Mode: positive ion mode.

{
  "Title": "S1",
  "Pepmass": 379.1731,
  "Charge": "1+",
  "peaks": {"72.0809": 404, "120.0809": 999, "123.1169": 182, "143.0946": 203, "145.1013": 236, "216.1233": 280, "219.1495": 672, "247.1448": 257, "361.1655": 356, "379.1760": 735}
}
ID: Fragments with one fitting formula: 145.1013 C11H13+, 123.1169 C9H15+, 120.0809 C8H10N+, 72.0809 C4H10N+. Formula: undetermined. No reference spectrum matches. RT 3.5 min.

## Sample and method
Species: Alternaria
Mass spectrometer: Q Exactive
Time: 3 weeks
Extract: ethyl acetate
Material: fungal culture extract
Method: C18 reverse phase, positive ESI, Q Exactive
Data set: Chemical and Genetic Fungal Diversity
